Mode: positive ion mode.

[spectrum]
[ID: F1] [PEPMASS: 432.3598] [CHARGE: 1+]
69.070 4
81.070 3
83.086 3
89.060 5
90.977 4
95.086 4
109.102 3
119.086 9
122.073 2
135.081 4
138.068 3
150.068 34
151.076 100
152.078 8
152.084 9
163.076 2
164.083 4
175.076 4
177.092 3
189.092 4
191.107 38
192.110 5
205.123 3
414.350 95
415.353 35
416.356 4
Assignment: Precursor loses H2O to 414.350. By mass alone: 151.076 C9H11O2+, 119.086 C9H11+. Tentative formulas, best first: C24H51NO3P+ 0.19; C26H46N3O2+ 0.10. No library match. It comes off at 7.1 min.

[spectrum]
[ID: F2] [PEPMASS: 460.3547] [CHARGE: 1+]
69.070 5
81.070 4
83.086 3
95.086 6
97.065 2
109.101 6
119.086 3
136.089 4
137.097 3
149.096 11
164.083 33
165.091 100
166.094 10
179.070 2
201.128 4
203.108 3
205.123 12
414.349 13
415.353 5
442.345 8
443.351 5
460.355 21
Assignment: Precursor loses CH2O2 to 414.349. Tentative formulas, best first: C25H51NO4P+ 0.81; C27H46N3O3+ 0.16. If right, neutral C25H50NO4P, [M+H]+. Under C25H51NO4P+: fragments: 442.345 C25H49NO3P+, 149.096 C10H13O+, 109.101 C8H13+, 95.086 C7H11+, 81.070 C6H9+, 69.070 C5H9+. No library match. It comes off at 7.1 min.

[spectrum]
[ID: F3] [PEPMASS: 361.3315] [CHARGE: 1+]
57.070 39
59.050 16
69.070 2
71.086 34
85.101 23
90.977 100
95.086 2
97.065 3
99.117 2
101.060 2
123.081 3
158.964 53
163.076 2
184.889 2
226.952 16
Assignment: Ion formula probably C21H45O4+. Much of the strong signal is not assigned to this ion. It comes off at 7.0 min.

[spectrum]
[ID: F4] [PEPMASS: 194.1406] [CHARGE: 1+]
58.066 12 (C3H8N+)
59.061 13 (C2H7N2+)
70.065 23 (C4H8N+)
72.081 10 (C4H10N+)
81.045 9 (C4H5N2+)
83.061 18 (C4H7N2+)
84.045 10
85.076 21 (C4H9N2+)
89.060 100
95.060 10 (C5H7N2+ (loss of C4H9N3))
97.076 16 (C5H9N2+ (loss of C4H7N3))
109.076 28 (C6H9N2+ (loss of C3H7N3))
110.071 30 (C5H8N3+ (loss of C4H8N2))
111.092 43 (C6H11N2+ (loss of C3H5N3))
112.087 41 (C5H10N3+ (loss of C4H6N2))
114.103 14 (C5H12N3+ (loss of C4H4N2))
122.072 8 (C6H8N3+ (loss of C3H8N2))
124.087 20 (C6H10N3+ (loss of C3H6N2))
126.103 10 (C6H12N3+ (loss of C3H4N2))
133.086 23
135.044 21
135.067 10 (C6H7N4+ (loss of C3H9N))
135.092 11 (C8H11N2+ (loss of CH5N3))
136.087 64 (C7H10N3+ (loss of C2H6N2))
137.083 13 (C6H9N4+ (loss of C3H7N))
137.108 15 (C8H13N2+ (loss of CH3N3))
138.103 20 (C7H12N3+ (loss of C2H4N2))
149.082 18 (C7H9N4+ (loss of C2H7N))
150.103 19 (C8H12N3+ (loss of CH4N2))
151.098 42 (C7H11N4+ (loss of C2H5N))
152.082 9
152.118 22 (C8H14N3+ (loss of CH2N2))
153.114 36 (C7H13N4+ (loss of C2H3N))
177.114 27
178.134 8
194.141 74 (precursor)
Assignment: Ion formula probably C9H16N5+. This scan alone may not settle the call. (p = 0.89). It comes off at 7.3 min.

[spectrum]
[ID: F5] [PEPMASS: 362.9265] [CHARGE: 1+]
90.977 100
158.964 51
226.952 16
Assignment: Reads as salt cluster ion (C5H5O10Na6+). (p = 0.94). It comes off at 7.3 min.

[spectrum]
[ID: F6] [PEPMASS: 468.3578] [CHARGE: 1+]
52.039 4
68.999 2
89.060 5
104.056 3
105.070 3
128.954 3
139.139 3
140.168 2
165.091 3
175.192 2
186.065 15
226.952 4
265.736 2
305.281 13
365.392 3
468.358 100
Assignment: By mass alone: 165.091 C10H13O2+, 105.070 C8H9+, 89.060 C4H9O2+. Commonly read as 89.060 (polyethylene glycol unit), though other structures fit. No formula scored well. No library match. It comes off at 7.3 min.

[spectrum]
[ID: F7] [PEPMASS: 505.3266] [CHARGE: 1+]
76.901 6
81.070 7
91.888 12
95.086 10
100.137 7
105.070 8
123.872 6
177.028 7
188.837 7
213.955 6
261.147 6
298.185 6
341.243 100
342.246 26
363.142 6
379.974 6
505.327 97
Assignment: By mass alone: 105.070 C8H9+, 95.086 C7H11+, 81.070 C6H9+. No formula scored well. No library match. It comes off at 7.1 min.

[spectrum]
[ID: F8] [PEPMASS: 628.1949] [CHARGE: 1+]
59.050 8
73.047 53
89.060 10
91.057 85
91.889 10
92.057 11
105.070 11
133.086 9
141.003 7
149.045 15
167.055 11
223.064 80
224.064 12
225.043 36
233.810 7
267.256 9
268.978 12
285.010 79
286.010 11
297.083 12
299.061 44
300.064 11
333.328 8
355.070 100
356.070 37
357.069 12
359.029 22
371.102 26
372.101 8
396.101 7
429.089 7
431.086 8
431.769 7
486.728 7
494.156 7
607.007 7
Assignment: Reads as siloxane background ion. (p = 0.95). It comes off at 7.3 min.

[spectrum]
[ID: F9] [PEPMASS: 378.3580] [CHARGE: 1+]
57.034 5 (C3H5O+)
57.070 100 (C4H9+)
58.074 5
59.050 35 (C3H7O+)
69.070 3
71.086 82 (C5H11+)
72.089 5
83.086 3
85.101 64 (C6H13+)
86.105 4
89.060 7
97.065 3
97.101 4 (C7H13+)
99.044 3
99.117 8 (C7H15+)
107.967 3
109.101 3
113.133 5 (C8H17+)
117.091 13 (C6H13O2+)
133.086 3
151.097 6 (C6H15O4+)
170.995 5
174.990 4
184.889 5
185.011 7
189.006 6
199.027 3
203.022 2
227.237 5
242.848 2
285.279 4 (C18H37O2+ (loss of C3H11NO2))
335.167 3
337.183 7
339.183 6
355.195 3
361.331 3
Assignment: Tentatively 1-[1-(1-dodecoxypropan-2-yloxy)propan-2-yloxy]propan-2-ol, CCCCCCCCCCCCOCC(C)OCC(C)OCC(C)O or a related isomer (C21H44O4, [M+NH4]+). Class: Organooxygen compounds. (p = 0.68). It comes off at 7.0 min.
Chance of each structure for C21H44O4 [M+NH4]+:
  1-[1-(1-dodecoxypropan-2-yloxy)propan-2-yloxy]propan-2-ol, CCCCCCCCCCCCOCC(C)OCC(C)OCC(C)O: 0.68
  2-[2-(2-dodecoxypropoxy)propoxy]propan-1-ol, CCCCCCCCCCCCOC(C)COC(C)COC(C)CO: 0.08
  something else: 0.24

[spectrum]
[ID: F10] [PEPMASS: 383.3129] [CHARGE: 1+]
55.055 4 (C4H7+)
57.070 9 (C4H9+)
67.055 4 (C5H7+)
69.070 20 (C5H9+)
71.086 9 (C5H11+)
81.070 18 (C6H9+)
83.086 14 (C6H11+)
85.101 3 (C6H13+)
92.053 4
93.070 4 (C7H9+)
95.086 15 (C7H11+)
95.925 3
97.065 10 (C6H9O+)
97.101 13 (C7H13+)
100.076 5
105.070 7 (C8H9+)
107.086 6 (C8H11+)
109.101 7 (C8H13+)
111.081 5 (C7H11O+)
111.117 5 (C8H15+)
114.092 4
121.102 9 (C9H13+)
123.117 4 (C9H15+)
125.096 8 (C8H13O+)
128.107 4
135.117 8 (C10H15+)
141.907 3
149.133 9 (C11H17+)
189.004 3
228.195 3
229.979 3
238.302 3
303.306 6
321.316 14
338.342 34
383.313 100 (precursor)
Assignment: Likely formula C21H44O4 ([M+Na]+, ion C21H44NaO4+). This ion alone may not settle the call. (p = 0.81). It comes off at 7.0 min.

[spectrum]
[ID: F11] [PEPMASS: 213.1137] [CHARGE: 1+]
60.045 3
69.070 3 (C5H9+)
70.066 6 (C4H8N+)
72.081 11
81.070 3 (C6H9+)
83.086 3
85.076 7 (C4H9N2+)
88.076 11
89.060 5
91.029 9 (C5H3N2+)
95.086 5
97.065 4
97.076 4 (C5H9N2+)
98.097 5
100.112 18
110.072 3 (C5H8N3+)
111.092 3
112.087 3
113.107 3
131.048 4 (C7H5N3+•)
132.056 16 (C7H6N3+ (loss of C5H7N))
133.064 6 (C7H7N3+•)
137.096 5
141.139 3
146.072 4 (C8H8N3+ (loss of C4H5N))
161.082 4 (C8H9N4+ (loss of C4H4))
169.170 6
172.074 5 (C9H8N4+•)
173.083 32 (C9H9N4+ (loss of C3H4))
174.078 6
174.090 26 (C9H10N4+•)
187.098 5 (C10H11N4+ (loss of C2H2))
190.004 8
192.020 20
196.165 3
213.114 100 (precursor)
Assignment: Likely formula C12H12N4 ([M+H]+, ion C12H13N4+). This scan alone may not settle the call. (p = 0.75). It comes off at 7.2 min.

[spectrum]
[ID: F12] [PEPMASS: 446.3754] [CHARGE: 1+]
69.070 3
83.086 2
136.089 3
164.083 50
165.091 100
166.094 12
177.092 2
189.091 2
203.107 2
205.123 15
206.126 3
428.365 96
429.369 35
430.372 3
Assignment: Precursor loses H2O to 428.365. Tentative formulas, best first: C27H48N3O2+ 0.50. If right, neutral C27H47N3O2, [M+H]+. Under C27H48N3O2+: peaks explained: 428.365 C27H46N3O+, 205.123 C13H17O2+, 165.091 C10H13O2+. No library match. It comes off at 7.3 min.

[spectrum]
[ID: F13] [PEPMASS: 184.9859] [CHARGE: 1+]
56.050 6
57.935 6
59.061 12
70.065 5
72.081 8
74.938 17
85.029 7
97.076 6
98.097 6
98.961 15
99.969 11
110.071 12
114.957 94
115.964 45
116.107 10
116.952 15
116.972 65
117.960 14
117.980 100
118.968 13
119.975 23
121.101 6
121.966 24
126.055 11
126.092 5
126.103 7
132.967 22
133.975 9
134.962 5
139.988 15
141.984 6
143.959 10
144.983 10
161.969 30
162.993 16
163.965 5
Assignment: Reads as inorganic or metal-containing ion. This scan alone may not settle the call. (p = 0.78). It comes off at 7.1 min.

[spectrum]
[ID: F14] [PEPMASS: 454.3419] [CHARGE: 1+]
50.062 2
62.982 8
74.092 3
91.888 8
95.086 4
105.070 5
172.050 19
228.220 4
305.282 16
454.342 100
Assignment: By mass alone: 105.070 C8H9+, 95.086 C7H11+. No formula scored well. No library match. It comes off at 7.1 min.

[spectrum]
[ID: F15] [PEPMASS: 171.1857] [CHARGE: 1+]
55.055 2
56.050 2
57.070 5 (C4H9+)
59.061 6 (C2H7N2+)
70.065 5 (C4H8N+)
71.061 2
72.045 5
72.081 10 (C4H10N+ (loss of C6H13N))
83.086 3
85.076 7 (C4H9N2+ (loss of C6H14))
86.097 3
87.092 3
89.071 8
90.021 2
91.029 4
100.051 3
100.112 100 (C6H14N+ (loss of C4H9N))
101.071 5
101.115 6
109.076 2
110.071 4
111.092 9
112.087 4
112.095 4
113.071 2
113.107 24 (C6H13N2+ (loss of C4H10))
126.103 12
128.119 2
128.144 11 (C8H18N+ (loss of C2H5N))
130.061 3
132.056 9
150.066 3
154.134 19
171.186 5 (precursor)
Assignment: Likely formula C10H22N2 ([M+H]+, ion C10H23N2+). (p = 0.87). It comes off at 7.3 min.

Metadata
Organism: Homo sapiens
Instrument: Q Exactive
Study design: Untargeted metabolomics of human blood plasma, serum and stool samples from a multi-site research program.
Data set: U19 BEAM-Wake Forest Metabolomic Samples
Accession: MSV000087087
